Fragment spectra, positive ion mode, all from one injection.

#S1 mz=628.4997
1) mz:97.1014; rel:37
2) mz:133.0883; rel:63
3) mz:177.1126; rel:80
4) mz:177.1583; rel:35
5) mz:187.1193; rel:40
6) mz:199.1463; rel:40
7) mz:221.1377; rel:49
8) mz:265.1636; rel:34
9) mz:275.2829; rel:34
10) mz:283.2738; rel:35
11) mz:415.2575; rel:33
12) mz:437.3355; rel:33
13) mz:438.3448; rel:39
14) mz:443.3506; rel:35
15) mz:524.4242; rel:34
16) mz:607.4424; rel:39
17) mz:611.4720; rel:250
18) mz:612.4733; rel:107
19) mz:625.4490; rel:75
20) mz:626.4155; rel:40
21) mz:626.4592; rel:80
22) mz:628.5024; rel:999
Best ion formula, uncertain: C32H70NO10+. Retention 430 s.

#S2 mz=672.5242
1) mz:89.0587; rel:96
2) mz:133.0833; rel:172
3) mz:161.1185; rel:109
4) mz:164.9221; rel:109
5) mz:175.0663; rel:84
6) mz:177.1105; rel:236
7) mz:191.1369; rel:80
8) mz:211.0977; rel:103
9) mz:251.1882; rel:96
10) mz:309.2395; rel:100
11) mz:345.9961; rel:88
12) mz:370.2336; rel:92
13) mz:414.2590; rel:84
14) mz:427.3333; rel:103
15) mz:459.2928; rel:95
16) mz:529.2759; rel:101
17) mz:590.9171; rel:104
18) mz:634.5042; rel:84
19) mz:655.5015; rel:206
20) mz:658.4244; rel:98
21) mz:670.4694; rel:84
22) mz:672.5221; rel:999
Best ion formula, uncertain: C34H74NO11+. This scan alone may not settle the call. Retention 431 s.

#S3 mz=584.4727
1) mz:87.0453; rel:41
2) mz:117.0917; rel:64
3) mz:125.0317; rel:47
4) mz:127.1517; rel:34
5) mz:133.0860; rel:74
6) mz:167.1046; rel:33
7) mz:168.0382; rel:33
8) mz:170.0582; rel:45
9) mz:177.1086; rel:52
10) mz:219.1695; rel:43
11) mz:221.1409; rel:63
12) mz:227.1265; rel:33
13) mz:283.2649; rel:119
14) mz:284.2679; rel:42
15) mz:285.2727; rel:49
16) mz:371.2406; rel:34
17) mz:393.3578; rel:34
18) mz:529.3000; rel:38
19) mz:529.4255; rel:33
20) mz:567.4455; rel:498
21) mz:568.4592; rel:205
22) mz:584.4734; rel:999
Tentatively CCCCCCCCCCCCCCOCCOCCOCCOCCOCCOCCOCCOCCO or a related isomer (C30H62O9, [M+NH4]+). This scan alone may not settle the call. Retention 432 s.
Peaks:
117.0917: C6H13O2+
133.0860: C6H13O3+
221.1409: C13H19NO2+•
227.1265: C12H19O4+
283.2649: C18H35O2+
567.4455: C30H63O9+
584.4734: precursor
Structure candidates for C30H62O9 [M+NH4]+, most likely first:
0.66 CCCCCCCCCCCCCCOCCOCCOCCOCCOCCOCCOCCOCCO
0.34 other

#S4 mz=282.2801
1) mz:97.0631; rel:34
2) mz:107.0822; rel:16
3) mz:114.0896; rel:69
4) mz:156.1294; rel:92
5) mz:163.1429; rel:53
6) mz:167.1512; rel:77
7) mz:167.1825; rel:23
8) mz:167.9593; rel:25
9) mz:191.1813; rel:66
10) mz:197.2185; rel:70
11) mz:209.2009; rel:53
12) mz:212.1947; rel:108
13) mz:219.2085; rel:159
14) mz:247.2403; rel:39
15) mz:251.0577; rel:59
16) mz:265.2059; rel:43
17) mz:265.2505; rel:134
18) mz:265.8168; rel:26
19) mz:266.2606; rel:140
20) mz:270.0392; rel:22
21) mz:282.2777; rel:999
Best ion formula, uncertain: C18H36NO+. Retention 432 s.

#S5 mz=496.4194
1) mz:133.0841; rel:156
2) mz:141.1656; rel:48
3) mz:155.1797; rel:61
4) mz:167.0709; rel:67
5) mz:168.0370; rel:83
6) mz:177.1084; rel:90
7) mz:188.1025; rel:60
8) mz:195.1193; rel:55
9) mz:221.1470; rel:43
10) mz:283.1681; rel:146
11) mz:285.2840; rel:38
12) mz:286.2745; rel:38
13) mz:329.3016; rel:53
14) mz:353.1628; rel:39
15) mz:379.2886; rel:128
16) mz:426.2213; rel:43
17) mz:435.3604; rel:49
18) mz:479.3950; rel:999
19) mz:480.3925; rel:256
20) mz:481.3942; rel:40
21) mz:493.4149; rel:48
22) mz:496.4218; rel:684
Best ion formula, uncertain: C26H58NO7+. Another ion of the same compound would help confirm this. Retention 435 s.
Peaks:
155.1797: C11H23+
167.0709: C9H11O3+
479.3950: C26H55O7+
480.3925: C25H54NO7+
496.4218: precursor

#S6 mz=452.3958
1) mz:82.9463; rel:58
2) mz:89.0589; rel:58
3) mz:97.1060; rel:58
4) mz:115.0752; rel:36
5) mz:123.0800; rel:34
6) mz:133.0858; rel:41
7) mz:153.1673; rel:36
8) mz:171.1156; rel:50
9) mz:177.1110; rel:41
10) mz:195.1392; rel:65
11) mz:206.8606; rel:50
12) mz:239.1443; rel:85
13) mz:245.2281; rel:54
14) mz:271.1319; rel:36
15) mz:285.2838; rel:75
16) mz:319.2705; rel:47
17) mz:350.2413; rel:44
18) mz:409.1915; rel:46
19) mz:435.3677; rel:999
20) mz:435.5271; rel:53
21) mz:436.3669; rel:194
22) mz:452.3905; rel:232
Likely formula C24H50O6 ([M+NH4]+, ion C24H54NO6+). Likely class: Organooxygen compounds. This scan alone may not settle the call. Retention 435 s.
Peaks:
171.1156: C13H15+
195.1392: C12H19O2+
435.3677: C24H51O6+
452.3905: precursor
Structure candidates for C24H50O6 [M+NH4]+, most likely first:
0.47 CCCCCCCCCCCCCCOCCOCCOCCOCCOCCO
0.53 other

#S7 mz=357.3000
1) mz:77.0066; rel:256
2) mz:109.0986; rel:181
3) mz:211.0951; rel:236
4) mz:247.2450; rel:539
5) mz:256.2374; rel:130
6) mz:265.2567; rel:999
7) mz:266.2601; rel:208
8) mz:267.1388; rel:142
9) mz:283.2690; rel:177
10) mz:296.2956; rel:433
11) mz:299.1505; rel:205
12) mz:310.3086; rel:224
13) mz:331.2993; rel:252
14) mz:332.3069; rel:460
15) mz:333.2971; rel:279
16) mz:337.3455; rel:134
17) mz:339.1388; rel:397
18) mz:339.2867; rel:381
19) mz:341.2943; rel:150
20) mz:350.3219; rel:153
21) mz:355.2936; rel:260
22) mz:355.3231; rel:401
Best ion formula, uncertain: C21H41O4+. Much of the strong signal is not assigned to this ion. Retention 436 s.

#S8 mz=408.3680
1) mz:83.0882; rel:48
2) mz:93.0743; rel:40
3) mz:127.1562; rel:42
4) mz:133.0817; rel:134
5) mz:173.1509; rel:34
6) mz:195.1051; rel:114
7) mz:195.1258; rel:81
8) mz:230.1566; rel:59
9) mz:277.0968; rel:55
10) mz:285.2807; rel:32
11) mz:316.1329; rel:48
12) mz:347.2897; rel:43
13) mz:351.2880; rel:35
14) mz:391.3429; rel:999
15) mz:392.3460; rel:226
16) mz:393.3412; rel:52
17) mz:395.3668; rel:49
Likely formula C22H46O5 ([M+NH4]+, ion C22H50NO5+). This scan alone may not settle the call. Retention 437 s.
Peaks:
391.3429: C22H47O5+
Structure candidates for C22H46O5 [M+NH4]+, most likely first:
0.33 2-[2-[2-(2-tetradecoxyethoxy)ethoxy]ethoxy]ethanol, CCCCCCCCCCCCCCOCCOCCOCCOCCO
0.67 other

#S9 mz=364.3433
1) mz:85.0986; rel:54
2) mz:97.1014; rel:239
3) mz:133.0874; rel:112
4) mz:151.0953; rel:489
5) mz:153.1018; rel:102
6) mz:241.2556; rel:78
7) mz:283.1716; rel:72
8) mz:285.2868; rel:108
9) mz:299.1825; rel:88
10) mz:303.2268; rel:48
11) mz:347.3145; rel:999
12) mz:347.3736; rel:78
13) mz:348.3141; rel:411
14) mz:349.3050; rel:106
Likely formula C20H42O4 ([M+NH4]+, ion C20H46NO4+). This scan alone may not settle the call. Retention 438 s.
Peaks:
97.1014: C7H13+
151.0953: C6H15O4+
347.3145: C20H43O4+
Structure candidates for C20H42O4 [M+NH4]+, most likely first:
0.36 2-[2-(2-tetradecoxyethoxy)ethoxy]ethanol, CCCCCCCCCCCCCCOCCOCCOCCO
0.03 CC(C)CCCCCCCCCCCOCCOCCOCCO (in silico)
0.61 other

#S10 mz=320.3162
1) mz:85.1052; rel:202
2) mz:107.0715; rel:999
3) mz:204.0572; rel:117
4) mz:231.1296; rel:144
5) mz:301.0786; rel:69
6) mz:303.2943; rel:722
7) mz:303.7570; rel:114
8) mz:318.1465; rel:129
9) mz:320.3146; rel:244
Composition C18H42NO3+; not identified further. This scan alone may not settle the call. Retention 439 s.

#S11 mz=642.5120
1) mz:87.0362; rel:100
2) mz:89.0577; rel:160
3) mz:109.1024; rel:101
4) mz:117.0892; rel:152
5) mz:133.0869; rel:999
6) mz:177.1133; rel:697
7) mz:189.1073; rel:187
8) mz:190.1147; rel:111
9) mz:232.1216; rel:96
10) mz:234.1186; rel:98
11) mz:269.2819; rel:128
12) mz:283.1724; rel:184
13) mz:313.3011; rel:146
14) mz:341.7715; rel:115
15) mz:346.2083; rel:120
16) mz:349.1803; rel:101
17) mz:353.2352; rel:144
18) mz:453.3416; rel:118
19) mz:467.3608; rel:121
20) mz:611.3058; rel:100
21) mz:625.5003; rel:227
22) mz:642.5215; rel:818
No confident match or formula. Retention 449 s.

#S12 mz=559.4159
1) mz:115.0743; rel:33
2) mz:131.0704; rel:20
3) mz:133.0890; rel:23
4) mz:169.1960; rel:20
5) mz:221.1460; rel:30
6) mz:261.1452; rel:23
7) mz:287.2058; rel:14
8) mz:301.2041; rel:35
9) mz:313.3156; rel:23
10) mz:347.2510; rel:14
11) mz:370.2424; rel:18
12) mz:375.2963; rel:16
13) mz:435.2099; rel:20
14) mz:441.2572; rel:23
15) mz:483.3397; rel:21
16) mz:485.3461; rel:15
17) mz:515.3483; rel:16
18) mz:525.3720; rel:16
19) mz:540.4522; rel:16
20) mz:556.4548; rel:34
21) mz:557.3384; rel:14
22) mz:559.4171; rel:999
Best ion formula, uncertain: C29H60NaO8+. Another ion of the same compound would help confirm this. Retention 451 s.

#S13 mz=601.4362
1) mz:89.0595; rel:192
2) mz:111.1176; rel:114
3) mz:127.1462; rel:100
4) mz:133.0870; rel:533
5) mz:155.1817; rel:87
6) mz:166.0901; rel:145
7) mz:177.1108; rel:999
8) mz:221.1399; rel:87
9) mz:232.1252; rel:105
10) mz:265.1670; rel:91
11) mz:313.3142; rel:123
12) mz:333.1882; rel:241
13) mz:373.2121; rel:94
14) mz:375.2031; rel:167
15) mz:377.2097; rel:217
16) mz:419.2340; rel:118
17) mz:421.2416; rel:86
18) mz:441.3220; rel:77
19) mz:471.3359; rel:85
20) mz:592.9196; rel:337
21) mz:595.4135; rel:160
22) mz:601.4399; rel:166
By mass alone: 111.1176 C8H15+, 89.0595 C4H9O2+. Often a marker: 89.0595 (polyethylene glycol unit); isomers are possible. Retention 452 s.

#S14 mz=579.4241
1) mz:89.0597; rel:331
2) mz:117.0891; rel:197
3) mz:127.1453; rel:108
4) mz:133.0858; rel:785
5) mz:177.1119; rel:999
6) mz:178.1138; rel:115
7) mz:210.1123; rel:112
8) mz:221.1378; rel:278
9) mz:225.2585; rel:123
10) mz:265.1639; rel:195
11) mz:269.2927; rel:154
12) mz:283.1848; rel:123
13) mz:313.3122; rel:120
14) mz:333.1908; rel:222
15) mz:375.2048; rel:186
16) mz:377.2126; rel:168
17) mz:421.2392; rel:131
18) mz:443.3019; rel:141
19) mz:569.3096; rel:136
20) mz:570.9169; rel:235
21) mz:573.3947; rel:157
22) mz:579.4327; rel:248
Best ion formula, uncertain: C34H59O7+. Retention 453 s.
Peaks:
225.2585: C16H33+
265.1639: C12H25O6+
313.3122: C20H41O2+
333.1908: C16H29O7+
443.3019: C24H43O7+

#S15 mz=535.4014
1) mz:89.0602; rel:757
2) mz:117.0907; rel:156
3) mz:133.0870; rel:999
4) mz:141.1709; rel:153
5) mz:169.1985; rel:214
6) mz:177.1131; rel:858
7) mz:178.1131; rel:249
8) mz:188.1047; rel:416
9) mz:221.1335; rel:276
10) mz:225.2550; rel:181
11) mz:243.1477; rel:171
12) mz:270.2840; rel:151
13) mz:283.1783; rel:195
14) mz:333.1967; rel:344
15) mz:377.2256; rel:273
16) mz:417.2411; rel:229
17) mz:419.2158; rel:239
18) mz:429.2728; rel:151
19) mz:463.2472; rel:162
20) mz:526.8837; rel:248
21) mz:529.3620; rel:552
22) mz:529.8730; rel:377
By mass alone: 89.0602 C4H9O2+. Often a marker: 89.0602 (polyethylene glycol unit); isomers are possible. Retention 455 s.

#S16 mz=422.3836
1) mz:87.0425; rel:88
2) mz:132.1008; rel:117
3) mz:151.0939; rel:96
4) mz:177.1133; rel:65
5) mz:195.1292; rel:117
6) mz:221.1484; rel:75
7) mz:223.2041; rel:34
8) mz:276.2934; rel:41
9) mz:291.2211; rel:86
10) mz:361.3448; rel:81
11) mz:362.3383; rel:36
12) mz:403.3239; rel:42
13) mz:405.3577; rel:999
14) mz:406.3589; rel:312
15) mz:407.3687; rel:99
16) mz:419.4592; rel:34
Likely formula C23H48O5 ([M+NH4]+, ion C23H52NO5+). This scan alone may not settle the call. Retention 455 s.
Peaks:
405.3577: C23H49O5+
Structure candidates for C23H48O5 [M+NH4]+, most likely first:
0.24 2-[2-[2-(2-pentadecoxyethoxy)ethoxy]ethoxy]ethanol, CCCCCCCCCCCCCCCOCCOCCOCCOCCO
0.76 other

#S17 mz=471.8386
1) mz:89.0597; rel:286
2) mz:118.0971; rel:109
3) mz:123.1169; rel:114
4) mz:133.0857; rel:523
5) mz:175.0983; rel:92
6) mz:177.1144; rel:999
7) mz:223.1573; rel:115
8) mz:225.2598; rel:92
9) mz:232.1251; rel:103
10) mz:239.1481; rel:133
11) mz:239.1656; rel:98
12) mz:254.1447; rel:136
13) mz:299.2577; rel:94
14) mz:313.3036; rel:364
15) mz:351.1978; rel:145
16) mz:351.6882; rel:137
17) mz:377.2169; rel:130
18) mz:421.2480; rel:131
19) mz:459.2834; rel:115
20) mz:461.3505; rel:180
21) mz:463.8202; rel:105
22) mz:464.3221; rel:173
By mass alone: 123.1169 C9H15+, 118.0971 C4H12N3O+, 89.0597 C4H9O2+. Often a marker: 89.0597 (polyethylene glycol unit); isomers are possible. Retention 457 s.

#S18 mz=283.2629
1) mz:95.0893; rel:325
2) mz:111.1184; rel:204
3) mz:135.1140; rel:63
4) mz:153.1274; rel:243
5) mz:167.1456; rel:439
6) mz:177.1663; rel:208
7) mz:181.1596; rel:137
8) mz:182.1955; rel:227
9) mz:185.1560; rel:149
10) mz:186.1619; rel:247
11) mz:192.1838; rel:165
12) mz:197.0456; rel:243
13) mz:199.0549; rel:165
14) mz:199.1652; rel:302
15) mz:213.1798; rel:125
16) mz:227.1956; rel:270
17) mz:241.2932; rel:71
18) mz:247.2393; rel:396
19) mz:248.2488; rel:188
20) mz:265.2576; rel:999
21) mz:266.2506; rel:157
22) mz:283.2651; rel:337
Likely formula C18H34O2 ([M+H]+, ion C18H35O2+). Much of the strong signal is not assigned to this ion. Retention 458 s.

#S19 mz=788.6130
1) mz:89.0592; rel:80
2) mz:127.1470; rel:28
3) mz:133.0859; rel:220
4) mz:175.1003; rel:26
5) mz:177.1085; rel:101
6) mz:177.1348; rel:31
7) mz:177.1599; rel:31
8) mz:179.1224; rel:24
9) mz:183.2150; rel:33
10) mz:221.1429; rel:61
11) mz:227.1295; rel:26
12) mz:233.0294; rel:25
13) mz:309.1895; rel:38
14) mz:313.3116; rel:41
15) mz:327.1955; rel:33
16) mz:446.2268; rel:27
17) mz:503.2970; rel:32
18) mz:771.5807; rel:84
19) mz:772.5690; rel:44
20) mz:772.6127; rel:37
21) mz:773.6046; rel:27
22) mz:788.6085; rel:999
Best ion formula, uncertain: C40H86NO13+. Retention 461 s.
Peaks:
89.0592: C4H9O2+
127.1470: C9H19+
133.0859: C6H13O3+
175.1003: C11H13NO+•
227.1295: C15H17NO+•
233.0294: C8H9O8+
309.1895: C14H29O7+
313.3116: C20H41O2+
327.1955: C21H27O3+
771.5807: C40H83O13+
788.6085: precursor
Structure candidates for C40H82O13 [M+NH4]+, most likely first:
0.29 CCCCCCCCCCCCCCCCOCCOCCOCCOCCOCCOCCOCCOCCOCCOCCOCCOCCO
0.71 other

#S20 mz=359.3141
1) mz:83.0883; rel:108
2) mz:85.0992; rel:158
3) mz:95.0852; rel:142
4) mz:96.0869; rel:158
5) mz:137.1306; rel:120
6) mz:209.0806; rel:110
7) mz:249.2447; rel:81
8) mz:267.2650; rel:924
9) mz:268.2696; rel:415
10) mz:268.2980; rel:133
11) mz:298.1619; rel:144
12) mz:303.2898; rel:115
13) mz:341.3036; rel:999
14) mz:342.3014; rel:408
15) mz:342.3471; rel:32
Composition C21H43O4+; not identified further. This scan alone may not settle the call. Much of the strong signal is not assigned to this ion. Retention 462 s.

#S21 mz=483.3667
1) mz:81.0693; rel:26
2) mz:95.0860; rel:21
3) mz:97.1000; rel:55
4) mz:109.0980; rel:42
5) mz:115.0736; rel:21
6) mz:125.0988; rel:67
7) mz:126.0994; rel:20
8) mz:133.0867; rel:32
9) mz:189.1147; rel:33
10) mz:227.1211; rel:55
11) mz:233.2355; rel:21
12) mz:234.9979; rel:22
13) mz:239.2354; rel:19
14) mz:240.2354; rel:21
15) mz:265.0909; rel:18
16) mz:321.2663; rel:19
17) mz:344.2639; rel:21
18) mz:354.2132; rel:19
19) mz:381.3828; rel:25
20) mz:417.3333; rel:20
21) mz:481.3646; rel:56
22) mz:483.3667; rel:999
Best ion formula, uncertain: C28H51O6+. May be an in-source fragment. Retention 462 s.

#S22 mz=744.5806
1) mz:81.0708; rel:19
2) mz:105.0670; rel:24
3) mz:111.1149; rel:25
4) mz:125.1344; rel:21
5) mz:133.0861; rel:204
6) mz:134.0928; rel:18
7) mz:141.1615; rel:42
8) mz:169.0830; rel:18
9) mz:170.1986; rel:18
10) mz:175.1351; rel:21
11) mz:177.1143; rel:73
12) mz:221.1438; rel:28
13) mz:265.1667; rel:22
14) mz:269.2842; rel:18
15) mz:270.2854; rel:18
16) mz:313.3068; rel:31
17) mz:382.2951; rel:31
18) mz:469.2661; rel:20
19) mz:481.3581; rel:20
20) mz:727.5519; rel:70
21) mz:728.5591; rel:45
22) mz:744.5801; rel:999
Best ion formula, uncertain: C38H82NO12+. Retention 463 s.
Peaks:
81.0708: C6H9+
133.0861: C6H13O3+
175.1351: C12H17N+•
177.1143: C11H15NO+•
265.1667: C15H23NO3+•
269.2842: C18H37O+
382.2951: C22H40NO4+
727.5519: C38H79O12+
744.5801: precursor

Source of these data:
Sample origin: Homo sapiens
Mass spectrometer: maXis
Preparation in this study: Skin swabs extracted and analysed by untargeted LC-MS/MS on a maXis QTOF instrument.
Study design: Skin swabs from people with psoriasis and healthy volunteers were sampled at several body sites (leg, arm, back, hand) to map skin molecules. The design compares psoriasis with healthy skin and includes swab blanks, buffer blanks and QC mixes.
This injection: material: skin swab; clinical group: psoriasis
Data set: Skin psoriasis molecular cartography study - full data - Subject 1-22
